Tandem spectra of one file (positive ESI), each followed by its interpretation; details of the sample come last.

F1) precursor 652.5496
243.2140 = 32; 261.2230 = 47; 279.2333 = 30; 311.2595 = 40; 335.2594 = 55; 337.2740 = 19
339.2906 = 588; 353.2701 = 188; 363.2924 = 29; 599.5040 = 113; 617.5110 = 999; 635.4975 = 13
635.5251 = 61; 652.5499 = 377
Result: Mass differences fit H2O + NH3 to 617.5110. Peaks explained: 635.5251 C39H71O6+, 599.5040 C39H67O4+, 353.2701 C21H37O4+, 339.2906 C21H39O3+, 335.2594 C21H35O3+, 261.2230 C18H29O+. Ion formula C39H74NO6+; adduct and structure open. Retention 6.0 min.

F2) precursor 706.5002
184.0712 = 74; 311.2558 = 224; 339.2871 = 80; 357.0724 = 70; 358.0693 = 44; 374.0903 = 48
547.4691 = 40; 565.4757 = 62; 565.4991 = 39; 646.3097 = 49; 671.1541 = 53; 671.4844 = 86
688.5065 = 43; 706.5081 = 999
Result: Ranked ion formulas (unconfirmed): C39H68N3O8+ (82% of fragment height). Retention 4.8 min.

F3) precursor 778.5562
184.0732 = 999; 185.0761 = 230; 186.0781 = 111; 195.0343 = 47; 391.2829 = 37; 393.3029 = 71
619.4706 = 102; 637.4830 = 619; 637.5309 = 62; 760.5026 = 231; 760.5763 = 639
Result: Assigned ions: 637.4830 C34H70O8P+, 619.4706 C34H68O7P+, 184.0732 C5H15NO4P+. Ion formula probably C41H81NO10P+. (p = 0.59). Retention 5.0 min.

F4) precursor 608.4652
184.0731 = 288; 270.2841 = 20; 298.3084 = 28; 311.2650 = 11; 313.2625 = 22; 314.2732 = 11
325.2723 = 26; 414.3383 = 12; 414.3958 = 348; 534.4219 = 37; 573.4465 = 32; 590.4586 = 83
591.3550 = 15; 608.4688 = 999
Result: Main product ions: 590.4586 C32H65NO6P+, 414.3958 C25H52NO3+, 325.2723 C20H37O3+, 184.0731 C5H15NO4P+. C32H67NO7P+; most likely C32H66NO7P as [M+H]+. No structure assigned. Class: Glycerophospholipids. (p = 0.76). Retention 5.1 min.

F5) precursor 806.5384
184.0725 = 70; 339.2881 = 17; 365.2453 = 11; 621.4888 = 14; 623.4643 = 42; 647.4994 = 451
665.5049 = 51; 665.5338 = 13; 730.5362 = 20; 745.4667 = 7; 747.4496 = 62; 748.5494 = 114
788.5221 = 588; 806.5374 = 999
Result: Main product ions: 788.5221 C45H75NO8P+, 665.5049 C43H70O3P+, 184.0725 C5H15NO4P+. Ion formula probably C45H77NO9P+. Class: Glycerophospholipids. (p = 0.82). Retention 4.8 min.

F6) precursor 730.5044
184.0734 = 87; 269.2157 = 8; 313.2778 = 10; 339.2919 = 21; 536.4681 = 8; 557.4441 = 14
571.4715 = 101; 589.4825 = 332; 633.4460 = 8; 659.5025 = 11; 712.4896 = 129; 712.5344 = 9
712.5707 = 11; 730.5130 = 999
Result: Ranked ion formulas (unconfirmed): C39H73NO9P+ (85% of fragment height). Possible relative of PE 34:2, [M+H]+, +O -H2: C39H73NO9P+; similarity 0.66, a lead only. Retention 5.0 min.

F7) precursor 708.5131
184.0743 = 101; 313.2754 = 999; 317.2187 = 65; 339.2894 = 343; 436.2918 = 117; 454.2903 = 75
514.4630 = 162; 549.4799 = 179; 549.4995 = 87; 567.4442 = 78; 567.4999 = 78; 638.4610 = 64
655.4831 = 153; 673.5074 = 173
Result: Ion formula probably C37H75NO9P+. A better scan would help confirm this. (p = 0.78). Retention 5.2 min.

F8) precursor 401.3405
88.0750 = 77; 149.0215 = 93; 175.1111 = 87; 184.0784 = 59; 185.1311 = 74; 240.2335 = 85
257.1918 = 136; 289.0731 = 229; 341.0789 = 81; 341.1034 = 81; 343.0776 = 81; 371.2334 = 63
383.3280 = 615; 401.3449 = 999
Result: Fragment formulas: 257.1918 C18H25O+, 175.1111 C12H15O+. C27H45O2+; most likely C27H44O2 as [M+H]+. No structure assigned. Retention 5.1 min.

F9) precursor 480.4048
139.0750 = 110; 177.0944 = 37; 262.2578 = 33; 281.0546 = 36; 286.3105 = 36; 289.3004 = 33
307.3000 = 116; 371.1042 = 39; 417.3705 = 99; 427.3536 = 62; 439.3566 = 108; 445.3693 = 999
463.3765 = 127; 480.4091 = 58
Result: Mass differences fit H2O + NH3 to 445.3693. Ranked ion formulas (unconfirmed): C29H54NO4+ (43% of fragment height). Retention 5.1 min.

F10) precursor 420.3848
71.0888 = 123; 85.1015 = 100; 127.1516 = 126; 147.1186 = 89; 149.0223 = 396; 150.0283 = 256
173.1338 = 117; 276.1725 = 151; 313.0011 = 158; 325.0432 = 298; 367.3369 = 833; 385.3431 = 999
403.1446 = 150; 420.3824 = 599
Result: By mass alone: 173.1338 C13H17+, 85.1015 C6H13+. Retention 4.9 min.

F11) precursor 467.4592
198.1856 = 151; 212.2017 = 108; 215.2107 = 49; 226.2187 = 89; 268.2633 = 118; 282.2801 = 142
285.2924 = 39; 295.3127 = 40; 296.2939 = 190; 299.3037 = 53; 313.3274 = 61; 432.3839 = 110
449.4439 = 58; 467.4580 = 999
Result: Ranked ion formulas (unconfirmed): C29H59N2O2+ (53% of fragment height). Retention 5.5 min.

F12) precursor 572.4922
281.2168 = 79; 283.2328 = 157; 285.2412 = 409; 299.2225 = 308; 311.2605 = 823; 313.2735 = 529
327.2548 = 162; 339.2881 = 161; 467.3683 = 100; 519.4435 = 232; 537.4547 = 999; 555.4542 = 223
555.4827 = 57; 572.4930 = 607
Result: Mass differences fit H2O + NH3 to 537.4547. Ranked ion formulas (unconfirmed): C33H66NO6+ (75% of fragment height). Retention 5.3 min.

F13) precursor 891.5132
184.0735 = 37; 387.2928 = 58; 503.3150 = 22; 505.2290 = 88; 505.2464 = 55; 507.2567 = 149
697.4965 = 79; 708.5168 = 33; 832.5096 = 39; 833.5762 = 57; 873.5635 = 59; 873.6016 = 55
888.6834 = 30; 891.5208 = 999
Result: Ion formula probably C50H77NaO10P+. Retention 4.9 min.

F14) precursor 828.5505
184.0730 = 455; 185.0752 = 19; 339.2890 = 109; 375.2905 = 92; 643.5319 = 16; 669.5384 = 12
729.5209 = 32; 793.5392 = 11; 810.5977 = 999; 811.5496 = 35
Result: Ion formula probably C48H79NO8P+. Retention 5.5 min.

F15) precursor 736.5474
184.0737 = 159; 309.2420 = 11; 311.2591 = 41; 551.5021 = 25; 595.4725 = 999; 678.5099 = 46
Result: Ranked ion formulas (unconfirmed): C39H79NO9P+ (100% of fragment height). Top candidate: [M+H]+ of C39H78NO9P. If C39H79NO9P+: fragments: 678.5099 C36H73NO8P+, 595.4725 C32H68O7P+, 311.2591 C19H35O3+, 184.0737 C5H15NO4P+. Retention 5.6 min.

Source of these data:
Species: Homo sapiens
Method: positive mode QTOF
Strain: Huh-7
Material: cultured liver cells
Study: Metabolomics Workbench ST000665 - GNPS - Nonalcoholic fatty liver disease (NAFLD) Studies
